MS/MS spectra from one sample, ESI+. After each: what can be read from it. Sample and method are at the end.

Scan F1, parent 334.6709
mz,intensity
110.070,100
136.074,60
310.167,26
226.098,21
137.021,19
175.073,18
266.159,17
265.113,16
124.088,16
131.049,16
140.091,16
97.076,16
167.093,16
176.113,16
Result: Small ions: 97.076 C5H9N2+. tR 2.6 min.

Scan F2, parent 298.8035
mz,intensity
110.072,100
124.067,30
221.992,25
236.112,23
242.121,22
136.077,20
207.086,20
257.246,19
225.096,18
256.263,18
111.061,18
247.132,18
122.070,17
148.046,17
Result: Unassigned. tR 2.7 min.

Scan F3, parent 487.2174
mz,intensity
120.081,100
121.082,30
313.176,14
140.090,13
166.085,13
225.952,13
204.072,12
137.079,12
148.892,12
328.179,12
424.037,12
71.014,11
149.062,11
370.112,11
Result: Small ions: 120.081 C8H10N+, 71.014 C3H3O2+. Possible markers: 120.081 (phenylalanine immonium). tR 3.5 min.

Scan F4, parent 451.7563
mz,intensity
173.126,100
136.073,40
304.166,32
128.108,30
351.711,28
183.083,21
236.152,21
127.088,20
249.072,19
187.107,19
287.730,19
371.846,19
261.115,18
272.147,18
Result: Small ions: 128.108 C7H14NO+. tR 3.7 min.

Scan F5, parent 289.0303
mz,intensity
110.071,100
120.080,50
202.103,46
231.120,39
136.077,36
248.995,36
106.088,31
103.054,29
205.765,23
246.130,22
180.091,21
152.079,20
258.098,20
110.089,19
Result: Small ions: 103.054 C8H7+. tR 4.2 min.

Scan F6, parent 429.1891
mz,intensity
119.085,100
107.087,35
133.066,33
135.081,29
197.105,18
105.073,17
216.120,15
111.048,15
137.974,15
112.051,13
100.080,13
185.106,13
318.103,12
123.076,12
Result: Small ions: 135.081 C9H11O+, 119.085 C9H11+. tR 5.2 min.

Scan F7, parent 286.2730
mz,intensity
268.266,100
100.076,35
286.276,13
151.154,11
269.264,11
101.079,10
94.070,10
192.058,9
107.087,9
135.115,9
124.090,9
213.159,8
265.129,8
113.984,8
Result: Ion formula probably C17H36NO2+. tR 5.7 min.

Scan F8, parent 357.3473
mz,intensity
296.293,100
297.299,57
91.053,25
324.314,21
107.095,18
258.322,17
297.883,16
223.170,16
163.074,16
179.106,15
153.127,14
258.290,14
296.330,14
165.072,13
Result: No confident match or formula. tR 6.4 min.

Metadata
Source given for the study: Pseudomonas aeruginosa group
Mass spectrometer: maXis
Sample: material: sputum (uncultured)
Study: WinCF pH Experiments
Repository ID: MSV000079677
